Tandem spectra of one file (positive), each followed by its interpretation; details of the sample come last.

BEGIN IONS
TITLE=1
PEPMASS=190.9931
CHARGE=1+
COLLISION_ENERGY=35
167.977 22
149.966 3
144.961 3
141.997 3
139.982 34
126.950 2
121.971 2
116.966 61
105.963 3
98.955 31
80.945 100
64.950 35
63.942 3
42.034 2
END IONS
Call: Reads as inorganic or metal-containing ion. (p = 0.80). Observed at 6.7 min.

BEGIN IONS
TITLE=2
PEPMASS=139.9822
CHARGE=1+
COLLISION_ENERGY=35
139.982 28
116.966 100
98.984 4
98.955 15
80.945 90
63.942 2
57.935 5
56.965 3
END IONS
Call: Reads as inorganic or metal-containing ion. (p = 0.80). Observed at 6.8 min.

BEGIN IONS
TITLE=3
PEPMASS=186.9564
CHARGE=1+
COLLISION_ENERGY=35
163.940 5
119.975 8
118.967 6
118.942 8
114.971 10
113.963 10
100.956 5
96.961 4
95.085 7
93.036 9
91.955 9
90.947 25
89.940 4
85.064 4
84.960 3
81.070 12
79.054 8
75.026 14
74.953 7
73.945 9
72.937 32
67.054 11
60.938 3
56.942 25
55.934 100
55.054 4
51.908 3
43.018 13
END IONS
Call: Reads as inorganic or metal-containing ion. (p = 0.80). Observed at 6.7 min.

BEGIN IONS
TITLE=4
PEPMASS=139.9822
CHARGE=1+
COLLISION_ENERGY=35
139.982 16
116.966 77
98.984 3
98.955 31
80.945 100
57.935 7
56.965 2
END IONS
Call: Reads as inorganic or metal-containing ion. (p = 0.80). Observed at 6.7 min.

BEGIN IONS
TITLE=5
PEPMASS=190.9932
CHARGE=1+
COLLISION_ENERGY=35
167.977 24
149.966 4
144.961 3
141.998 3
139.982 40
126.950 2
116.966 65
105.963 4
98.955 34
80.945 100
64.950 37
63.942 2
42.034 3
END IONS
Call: Reads as inorganic or metal-containing ion. (p = 0.80). Observed at 6.8 min.

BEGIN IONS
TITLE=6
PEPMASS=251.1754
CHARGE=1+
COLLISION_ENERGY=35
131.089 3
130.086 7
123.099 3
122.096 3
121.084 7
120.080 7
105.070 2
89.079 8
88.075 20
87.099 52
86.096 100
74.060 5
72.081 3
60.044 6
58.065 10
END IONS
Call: Tentatively Lidocaine-N-Oxide, CC[N+]([O-])(CC)CC(=O)Nc1c(C)cccc1C or a related isomer (C14H22N2O2, [M+H]+). (p = 0.52). Observed at 6.7 min.
Peak assignments: 58.065 C3H8N+; 60.044 C2H6NO+; 74.060 C3H8NO+; 86.096 C5H12N+; 88.075 C4H10NO+; 120.080 C8H10N+; 130.086 C6H12NO2+
Chance of each structure for C14H22N2O2 [M+H]+: 33% Lidocaine-N-Oxide, CC[N+]([O-])(CC)CC(=O)Nc1c(C)cccc1C; 5% 3-Hydroxylidocaine, CCN(CC)CC(=O)Nc1c(C)ccc(O)c1C; 62% not listed

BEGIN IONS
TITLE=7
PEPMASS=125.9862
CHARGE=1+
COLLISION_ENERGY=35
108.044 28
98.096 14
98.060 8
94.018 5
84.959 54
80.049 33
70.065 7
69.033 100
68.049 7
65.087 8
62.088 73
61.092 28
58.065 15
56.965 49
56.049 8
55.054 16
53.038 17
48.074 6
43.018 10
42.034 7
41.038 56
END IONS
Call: No formula scored well. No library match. The spectrum may be mixed. Observed at 6.8 min.

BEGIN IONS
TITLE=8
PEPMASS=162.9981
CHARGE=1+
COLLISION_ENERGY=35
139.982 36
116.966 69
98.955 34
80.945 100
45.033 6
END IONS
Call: Reads as inorganic or metal-containing ion. (p = 0.80). Observed at 6.8 min.

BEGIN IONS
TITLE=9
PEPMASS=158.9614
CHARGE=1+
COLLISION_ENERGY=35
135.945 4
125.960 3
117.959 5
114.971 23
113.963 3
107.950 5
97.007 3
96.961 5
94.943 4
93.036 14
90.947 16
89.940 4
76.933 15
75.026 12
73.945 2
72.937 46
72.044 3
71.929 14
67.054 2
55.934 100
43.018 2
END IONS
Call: Reads as inorganic or metal-containing ion. (p = 0.80). Observed at 6.8 min.

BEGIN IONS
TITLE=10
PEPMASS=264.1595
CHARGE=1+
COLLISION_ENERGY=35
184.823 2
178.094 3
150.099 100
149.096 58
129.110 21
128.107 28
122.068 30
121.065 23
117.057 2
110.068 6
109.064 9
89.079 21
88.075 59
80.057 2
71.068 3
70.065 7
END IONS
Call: Likely formula C15H21NO3 ([M+H]+, ion C15H22NO3+). Much of the strong signal is not assigned to this ion. Observed at 6.7 min.

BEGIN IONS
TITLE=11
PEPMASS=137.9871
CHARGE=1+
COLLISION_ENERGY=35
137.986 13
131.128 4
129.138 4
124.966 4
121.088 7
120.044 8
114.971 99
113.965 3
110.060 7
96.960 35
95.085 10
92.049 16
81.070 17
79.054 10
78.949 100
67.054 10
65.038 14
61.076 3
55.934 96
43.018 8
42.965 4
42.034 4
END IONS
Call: Fragments with one fitting formula: 43.018 C2H3O+. No formula scored well. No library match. Observed at 6.8 min.

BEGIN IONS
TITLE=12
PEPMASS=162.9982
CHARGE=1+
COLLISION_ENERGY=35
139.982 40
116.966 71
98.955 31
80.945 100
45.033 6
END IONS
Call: Reads as inorganic or metal-containing ion. (p = 0.80). Observed at 6.7 min.

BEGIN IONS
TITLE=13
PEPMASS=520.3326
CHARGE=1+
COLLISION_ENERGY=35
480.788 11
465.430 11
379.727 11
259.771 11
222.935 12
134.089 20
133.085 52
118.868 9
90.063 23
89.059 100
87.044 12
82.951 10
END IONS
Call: [M+NH4]+ of C22H46O12, probably undecaethylene glycol, OCCOCCOCCOCCOCCOCCOCCOCCOCCOCCOCCO. Likely class: Organooxygen compounds. Another ion of the same compound would help confirm this. (p = 0.85). Observed at 6.7 min.
Peak assignments: 87.044 C4H7O2+; 89.059 C4H9O2+ (piece *CCOCCO); 133.085 C6H13O3+ (piece *CCOCCOCCO)

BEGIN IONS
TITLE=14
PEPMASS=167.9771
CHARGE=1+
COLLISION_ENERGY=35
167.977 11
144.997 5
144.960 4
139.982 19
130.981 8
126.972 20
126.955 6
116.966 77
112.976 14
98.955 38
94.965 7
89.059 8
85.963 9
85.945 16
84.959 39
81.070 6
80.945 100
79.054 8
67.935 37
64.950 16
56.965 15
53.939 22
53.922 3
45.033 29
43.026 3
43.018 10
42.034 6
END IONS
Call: Reads as inorganic or metal-containing ion. (p = 0.80). Observed at 6.7 min.

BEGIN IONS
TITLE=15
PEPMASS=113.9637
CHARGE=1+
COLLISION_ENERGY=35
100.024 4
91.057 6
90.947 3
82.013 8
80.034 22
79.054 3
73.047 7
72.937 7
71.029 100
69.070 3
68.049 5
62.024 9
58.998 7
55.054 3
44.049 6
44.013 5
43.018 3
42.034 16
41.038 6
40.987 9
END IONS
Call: No formula scored well. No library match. Observed at 6.8 min.

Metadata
Source: Homo sapiens
Instrument: Thermo Orbitrap Fusion Lumos Tribrid
Study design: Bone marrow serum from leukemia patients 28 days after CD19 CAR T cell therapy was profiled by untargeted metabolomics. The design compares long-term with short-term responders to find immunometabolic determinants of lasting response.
Run details: treatment: CD19 CAR T cell therapy; time: day 28 after CAR T infusion; clinical group: leukemia, long-term responder to CD19 CAR T therapy; material: bone marrow serum; method: reversed-phase positive
Project: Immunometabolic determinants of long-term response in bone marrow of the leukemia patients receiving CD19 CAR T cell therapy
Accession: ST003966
